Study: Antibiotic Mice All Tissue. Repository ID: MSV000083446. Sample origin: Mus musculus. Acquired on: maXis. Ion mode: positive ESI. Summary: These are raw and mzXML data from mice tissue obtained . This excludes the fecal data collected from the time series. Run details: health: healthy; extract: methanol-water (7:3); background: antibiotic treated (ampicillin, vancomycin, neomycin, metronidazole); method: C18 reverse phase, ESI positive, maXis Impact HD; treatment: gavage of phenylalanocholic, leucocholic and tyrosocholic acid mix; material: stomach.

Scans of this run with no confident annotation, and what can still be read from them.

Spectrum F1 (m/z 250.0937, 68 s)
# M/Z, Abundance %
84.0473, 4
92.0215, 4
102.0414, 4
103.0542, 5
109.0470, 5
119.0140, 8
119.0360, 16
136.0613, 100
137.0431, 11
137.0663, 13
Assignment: Ion C10H12N5O3+, likely [M+H]+ of C10H11N5O3; structure open. A better scan would help confirm this.
Structure candidates for C10H11N5O3 [M+H]+, most likely first: Nc1ncnc2c1ncn2C1OC(CO)C=C1O 0.08; Nc1ncnc2c1ncn2C1C=C(O)C(CO)O1 (in silico) 0.05; Nc1ncnc2c1ncn2C1OC(CO)C2OC21 0.03; other 0.84
Peak assignments: 119.0360: C7H5NO+•; 136.0613: C5H6N5+

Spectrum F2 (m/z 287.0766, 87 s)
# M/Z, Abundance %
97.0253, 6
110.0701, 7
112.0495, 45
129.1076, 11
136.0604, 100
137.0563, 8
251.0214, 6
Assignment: By mass alone: 112.0495 C4H6N3O+. Ranked ion formulas (unconfirmed): C13H11N4O4+ (55% of fragment height).

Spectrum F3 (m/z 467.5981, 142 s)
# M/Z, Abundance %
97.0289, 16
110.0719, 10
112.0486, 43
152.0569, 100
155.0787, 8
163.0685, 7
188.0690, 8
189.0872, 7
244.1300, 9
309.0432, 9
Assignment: By mass alone: 97.0289 C5H5O2+.

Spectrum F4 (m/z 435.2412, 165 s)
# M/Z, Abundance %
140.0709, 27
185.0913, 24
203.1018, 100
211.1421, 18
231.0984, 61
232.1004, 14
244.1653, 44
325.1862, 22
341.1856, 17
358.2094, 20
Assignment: Probably not a sample metabolite as such: magnesium adduct ion, MgC15H38N3O8Na+.

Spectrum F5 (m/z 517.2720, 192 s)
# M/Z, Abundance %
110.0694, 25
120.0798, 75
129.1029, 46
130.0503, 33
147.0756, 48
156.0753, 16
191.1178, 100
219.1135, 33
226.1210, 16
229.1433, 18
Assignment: By mass alone: 147.0756 C5H11N2O3+, 130.0503 C5H8NO3+, 120.0798 C8H10N+. Commonly read as 120.0798 (phenylalanine immonium), though other structures fit.

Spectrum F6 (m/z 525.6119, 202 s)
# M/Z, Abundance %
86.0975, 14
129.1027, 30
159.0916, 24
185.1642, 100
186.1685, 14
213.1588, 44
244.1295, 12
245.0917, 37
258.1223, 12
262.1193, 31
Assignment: By mass alone: 159.0916 C10H11N2+, 129.1027 C6H13N2O+. Commonly read as 159.0916 (tryptophan immonium), though other structures fit.

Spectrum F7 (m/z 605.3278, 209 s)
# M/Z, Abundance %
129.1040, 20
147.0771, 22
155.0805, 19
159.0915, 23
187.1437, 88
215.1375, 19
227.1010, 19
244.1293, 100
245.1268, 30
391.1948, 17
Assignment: Ion C29H45N6O8+, likely [M+H]+ of C29H44N6O8; structure open. Likely class: Polypeptides. A better scan would help confirm this.
Peak assignments: 155.0805: C7H11N2O2+; 159.0915: C10H11N2+; 187.1437: C9H19N2O2+; 244.1293: C10H18N3O4+

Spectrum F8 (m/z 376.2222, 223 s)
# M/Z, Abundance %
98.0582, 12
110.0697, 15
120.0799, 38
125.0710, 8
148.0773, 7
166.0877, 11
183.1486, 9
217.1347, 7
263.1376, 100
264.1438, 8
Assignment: Ion C20H30N3O4+, likely [M+H]+ of C20H29N3O4; structure open.
Structure candidates for C20H29N3O4 [M+H]+, most likely first: Ile-Pro-Phe, CCC(C)C(N)C(=O)N1CCCC1C(=O)NC(Cc1ccccc1)C(=O)O 0.26; Leu-Pro-Phe, CC(C)CC(N)C(=O)N1CCCC1C(=O)NC(Cc1ccccc1)C(=O)O 0.14; Phe-Pro-Ile, CCC(C)C(NC(=O)C1CCCN1C(=O)C(N)Cc1ccccc1)C(=O)O 0.14; Ile-Phe-Pro, CCC(C)C(N)C(=O)NC(Cc1ccccc1)C(=O)N1CCCC1C(=O)O 0.04; other 0.42
Peak assignments: 120.0799: C8H10N+; 125.0710: C6H9N2O+; 183.1486: C10H19N2O+; 263.1376: C14H19N2O3+

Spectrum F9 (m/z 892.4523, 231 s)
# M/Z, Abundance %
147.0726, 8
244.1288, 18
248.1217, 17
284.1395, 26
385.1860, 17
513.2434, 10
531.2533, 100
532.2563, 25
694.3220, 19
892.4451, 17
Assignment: [M+H]+ of C44H61N9O11; probably CC(C)C(N)C(=O)NC(C(=O)NC(Cc1ccc(O)cc1)C(=O)N1CCCC1C(=O)NC(Cc1c[nH]c2ccccc12)C(=O)NC(C(=O)NC(CCC(N)=O)C(=O)O)C(C)O)C(C)C or a near isomer. Likely class: Polypeptides.
Structure candidates for C44H61N9O11 [M+H]+, most likely first: CC(C)C(N)C(=O)NC(C(=O)NC(Cc1ccc(O)cc1)C(=O)N1CCCC1C(=O)NC(Cc1c[nH]c2ccccc12)C(=O)NC(C(=O)NC(CCC(N)=O)C(=O)O)C(C)O)C(C)C 0.74; other 0.26
Peak assignments: 284.1395: C16H18N3O2+; 694.3220: C38H48NO11+; 892.4451: precursor

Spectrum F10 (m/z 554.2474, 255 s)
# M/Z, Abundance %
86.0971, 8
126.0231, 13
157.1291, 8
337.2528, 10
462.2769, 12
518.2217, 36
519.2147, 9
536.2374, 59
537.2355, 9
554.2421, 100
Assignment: Precursor loses H2O to 536.2374.

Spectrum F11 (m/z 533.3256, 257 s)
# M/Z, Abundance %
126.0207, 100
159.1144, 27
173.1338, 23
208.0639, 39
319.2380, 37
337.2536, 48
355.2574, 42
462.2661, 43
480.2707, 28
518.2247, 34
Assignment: Ion C26H49N2O7S+, likely [M+NH4]+ of C26H45NO7S; structure open. Likely class: Steroids and steroid derivatives.
Structure candidates for C26H45NO7S [M+NH4]+, most likely first: taurohyocholic acid, CC(CCC(=O)NCCS(=O)(=O)O)C1CCC2C3C(O)C(O)C4CC(O)CCC4(C)C3CCC12C 0.27; CC(CCC(=O)NCCS(=O)(=O)O)C1CCC2C3(O)CCC4CC(O)CCC4(C)C3CC(O)C12C 0.05; CC(CCC(=O)NCCS(=O)(=O)O)C1CCC2(O)C3C(O)CC4CC(O)CCC4(C)C3CCC12C 0.04; other 0.64
Peak assignments: 208.0639: C7H14NO4S+; 319.2380: C19H31N2O2+; 337.2536: C21H37OS+; 355.2574: C19H35N2O4+; 462.2661: C26H40NO4S+

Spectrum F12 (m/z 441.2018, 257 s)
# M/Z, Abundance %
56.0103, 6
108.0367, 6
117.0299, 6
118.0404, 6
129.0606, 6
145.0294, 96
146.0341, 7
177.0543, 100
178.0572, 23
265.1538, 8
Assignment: [M+H]+ of C24H28N2O6, probably Diferuloyl putrescine, COc1cc(C=CC(=O)NCCCCNC(=O)C=Cc2ccc(O)c(OC)c2)ccc1O.

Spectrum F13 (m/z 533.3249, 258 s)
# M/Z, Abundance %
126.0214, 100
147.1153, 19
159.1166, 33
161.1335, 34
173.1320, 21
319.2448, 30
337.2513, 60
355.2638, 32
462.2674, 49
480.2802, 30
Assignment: Ion C26H49N2O7S+, likely [M+NH4]+ of C26H45NO7S; structure open. Likely class: Steroids and steroid derivatives.
Structure candidates for C26H45NO7S [M+NH4]+, most likely first: taurohyocholic acid, CC(CCC(=O)NCCS(=O)(=O)O)C1CCC2C3C(O)C(O)C4CC(O)CCC4(C)C3CCC12C 0.27; CC(CCC(=O)NCCS(=O)(=O)O)C1CCC2C3(O)CCC4CC(O)CCC4(C)C3CC(O)C12C 0.05; CC(CCC(=O)NCCS(=O)(=O)O)C1CCC2(O)C3C(O)CC4CC(O)CCC4(C)C3CCC12C 0.04; other 0.64
Peak assignments: 126.0214: C2H8NO3S+; 159.1166: C12H15+; 173.1320: C13H17+; 319.2448: C21H35S+; 462.2674: C26H40NO4S+

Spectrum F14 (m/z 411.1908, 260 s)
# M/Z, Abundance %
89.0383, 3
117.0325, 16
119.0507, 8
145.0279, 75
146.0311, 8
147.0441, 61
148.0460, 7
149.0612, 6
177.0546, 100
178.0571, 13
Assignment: [M+H]+ of C23H26N2O5, probably COc1cc(C=CC(=O)NCCCCNC(=O)C=Cc2ccc(O)cc2)ccc1O. Likely class: Cinnamic acids and derivatives.
Structure candidates for C23H26N2O5 [M+H]+, most likely first: COc1cc(C=CC(=O)NCCCCNC(=O)C=Cc2ccc(O)cc2)ccc1O 0.79; other 0.21
Peak assignments: 117.0325: C8H5O+; 145.0279: C9H5O2+; 147.0441: C9H7O2+ coumaroyl acylium; 177.0546: C10H9O3+ feruloyl acylium

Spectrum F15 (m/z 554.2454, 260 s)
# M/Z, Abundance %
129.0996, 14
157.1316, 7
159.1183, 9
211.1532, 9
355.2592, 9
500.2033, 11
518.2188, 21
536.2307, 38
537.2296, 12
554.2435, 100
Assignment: Unassigned.

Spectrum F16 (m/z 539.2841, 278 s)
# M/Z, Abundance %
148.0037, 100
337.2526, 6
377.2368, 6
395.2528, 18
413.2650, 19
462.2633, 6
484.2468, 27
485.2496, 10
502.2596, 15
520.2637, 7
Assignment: [M+Na]+ of C26H45NO7S; probably Taurocholic acid, CC(CCC(=O)NCCS(=O)(=O)O)C1CCC2C3C(O)CC4CC(O)CCC4(C)C3CC(O)C12C or a near isomer. Likely class: Steroids and steroid derivatives. What was isolated is the M+1 isotope of that ion.

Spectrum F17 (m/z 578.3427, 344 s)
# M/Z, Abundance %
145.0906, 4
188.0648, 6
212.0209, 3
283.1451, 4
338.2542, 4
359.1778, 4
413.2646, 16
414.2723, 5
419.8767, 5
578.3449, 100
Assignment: [M+Na]+ of C33H49NO6, probably Phe-CA, CC(CCC(=O)NC(Cc1ccccc1)C(=O)O)C1CCC2C3C(O)CC4CC(O)CCC4(C)C3CC(O)C12C. Likely class: Steroids and steroid derivatives. Another ion of the same compound would help confirm this.
Peak assignments: 338.2542: C16H36NO6+; 413.2646: C24H38NaO4+; 414.2723: C24H39NaO4+•; 578.3449: precursor

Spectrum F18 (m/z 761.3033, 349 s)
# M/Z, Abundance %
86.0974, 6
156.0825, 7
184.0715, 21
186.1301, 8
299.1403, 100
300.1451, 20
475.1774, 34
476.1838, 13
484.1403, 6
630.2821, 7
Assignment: [M+H]+ of C39H44N4O12; a weak lead is C=CC1=C(C)C(=Cc2[nH]c(Cc3[nH]c(C=C4NC(=O)C(C)=C4C=C)c(C)c3CCC(=O)O)c(CCC(=O)OC3C(O)OC(C(=O)O)C(O)C3O)c2C)NC1=O or something close to it. Likely class: Tetrapyrroles and derivatives.
Structure candidates for C39H44N4O12 [M+H]+, most likely first: Bilirubin glucuronide, C=CC1=C(C)C(=Cc2[nH]c(Cc3[nH]c(C=C4NC(=O)C(C)=C4C=C)c(C)c3CCC(=O)O)c(CCC(=O)OC3OC(C(=O)O)C(O)C(O)C3O)c2C)NC1=O 0.16; mono(glucosyluronic acid)bilirubin, C=CC1=C(C)C(=Cc2[nH]c(Cc3[nH]c(C=C4NC(=O)C(C)=C4C=C)c(C)c3CCC(=O)OC3OC(C(=O)O)C(O)C(O)C3O)c(CCC(=O)O)c2C)NC1=O 0.15; C=CC1=C(C)C(=Cc2[nH]c(Cc3[nH]c(C=C4NC(=O)C(C)=C4C=C)c(C)c3CCC(=O)O)c(CCC(=O)OC3C(O)OC(C(=O)O)C(O)C3O)c2C)NC1=O 0.05; other 0.64
Peak assignments: 184.0715: C7H10N3O3+; 299.1403: C20H17N3+•; 476.1838: C31H26NO4+; 484.1403: C28H22NO7+

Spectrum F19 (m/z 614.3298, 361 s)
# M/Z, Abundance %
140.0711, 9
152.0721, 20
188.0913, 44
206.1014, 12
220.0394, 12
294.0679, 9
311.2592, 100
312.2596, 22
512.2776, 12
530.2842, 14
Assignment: Best ion formula, uncertain: C27H53NO12P+.
Structure candidates for C27H52NO12P [M+H]+, most likely first: CCCCCCC=CCCCCCCCC(=O)OCC(O)COP(=O)(O)OCCNCC1(O)OCC(O)C(O)C1O (in silico) 0.09; CCCCCCC=CCCCCCCCC(=O)OC(CO)COP(=O)(O)OCCNCC1(O)OCC(O)C(O)C1O (in silico) 0.04; other 0.87
Peak assignments: 140.0711: C7H10NO2+; 188.0913: C8H14NO4+; 206.1014: C8H16NO5+; 311.2592: C22H33N+•; 512.2776: C26H43NO7P+

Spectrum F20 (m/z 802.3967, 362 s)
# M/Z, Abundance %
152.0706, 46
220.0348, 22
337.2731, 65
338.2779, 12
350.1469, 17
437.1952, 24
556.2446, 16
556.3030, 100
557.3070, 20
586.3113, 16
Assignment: By mass alone: 152.0706 C8H10NO2+.

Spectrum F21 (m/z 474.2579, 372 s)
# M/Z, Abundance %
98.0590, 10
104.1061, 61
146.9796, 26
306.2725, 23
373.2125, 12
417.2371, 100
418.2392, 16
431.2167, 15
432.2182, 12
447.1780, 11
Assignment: Likely the lipid LPC 13:1 (C21H42NO7P, [M+Na]+).
Peak assignments: 98.0590: C5H8NO+; 104.1061: C5H14NO+; 431.2167: C19H37NaO7P+

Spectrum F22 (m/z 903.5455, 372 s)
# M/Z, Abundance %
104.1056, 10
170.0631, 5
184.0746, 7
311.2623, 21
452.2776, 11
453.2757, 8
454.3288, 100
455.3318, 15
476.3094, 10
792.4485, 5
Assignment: Best ion formula, uncertain: C42H85N2O14P2+. A better scan would help confirm this.
Peak assignments: 184.0746: C12H10NO+

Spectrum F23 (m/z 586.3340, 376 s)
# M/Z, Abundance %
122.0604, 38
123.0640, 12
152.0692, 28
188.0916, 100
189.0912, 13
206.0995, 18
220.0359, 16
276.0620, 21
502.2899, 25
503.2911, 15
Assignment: By mass alone: 122.0604 C7H8NO+.

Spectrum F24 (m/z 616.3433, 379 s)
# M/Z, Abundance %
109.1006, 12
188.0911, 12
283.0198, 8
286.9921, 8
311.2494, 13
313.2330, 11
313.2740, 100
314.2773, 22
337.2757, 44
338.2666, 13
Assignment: Best ion formula, uncertain: C27H55NO12P+. Likely class: Glycerophospholipids.
Peak assignments: 109.1006: C8H13+; 188.0911: C8H14NO4+; 283.0198: C8H12O9P+; 313.2740: C19H37O3+; 337.2757: C24H35N+•; 338.2666: C20H36NO3+

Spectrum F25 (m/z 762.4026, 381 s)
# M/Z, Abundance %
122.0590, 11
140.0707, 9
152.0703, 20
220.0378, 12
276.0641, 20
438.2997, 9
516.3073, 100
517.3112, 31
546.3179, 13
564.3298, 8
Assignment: By mass alone: 152.0703 C8H10NO2+, 140.0707 C7H10NO2+.

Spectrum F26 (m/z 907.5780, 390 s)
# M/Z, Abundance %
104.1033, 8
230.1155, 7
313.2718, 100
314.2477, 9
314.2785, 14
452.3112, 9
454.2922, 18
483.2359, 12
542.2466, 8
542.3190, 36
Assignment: Best ion formula, uncertain: C42H89N2O14P2+. Likely class: Glycerophospholipids.
Peak assignments: 230.1155: C7H21NO5P+; 313.2718: C19H37O3+; 314.2477: C21H32NO+; 452.3112: C22H47NO6P+; 542.2466: C19H46NO12P2+

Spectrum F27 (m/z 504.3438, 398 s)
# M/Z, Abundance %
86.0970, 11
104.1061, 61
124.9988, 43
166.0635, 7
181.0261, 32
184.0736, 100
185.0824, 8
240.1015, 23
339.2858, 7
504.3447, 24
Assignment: A weak lead: LPC O-18:3, C26H50NO6P, [M+H]+.
Peak assignments: 86.0970: C5H12N+; 104.1061: C5H14NO+; 124.9988: C2H6O4P+; 181.0261: C5H10O5P+; 184.0736: C5H15NO4P+; 504.3447: precursor

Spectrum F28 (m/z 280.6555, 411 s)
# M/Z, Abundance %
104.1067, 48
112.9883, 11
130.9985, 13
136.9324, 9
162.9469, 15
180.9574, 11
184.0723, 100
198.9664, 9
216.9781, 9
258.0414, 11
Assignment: Reads as inorganic or metal-containing ion. A better scan would help confirm this.

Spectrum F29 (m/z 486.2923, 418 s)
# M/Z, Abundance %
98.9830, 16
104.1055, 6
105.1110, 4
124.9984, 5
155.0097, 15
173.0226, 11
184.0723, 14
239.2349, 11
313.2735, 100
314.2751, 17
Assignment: The ion is C23H46NNaO6P+. A better scan would help confirm this.
Peak assignments: 313.2735: C19H37O3+

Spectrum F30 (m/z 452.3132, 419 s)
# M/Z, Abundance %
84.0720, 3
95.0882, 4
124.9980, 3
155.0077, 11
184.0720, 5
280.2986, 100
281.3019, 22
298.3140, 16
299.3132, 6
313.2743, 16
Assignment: Ion C22H47NO6P+, likely [M+H]+ of C22H46NO6P; structure open. Likely class: Glycerophospholipids. A better scan would help confirm this.
Peak assignments: 184.0720: C5H15NO4P+; 280.2986: C19H38N+; 313.2743: C19H37O3+
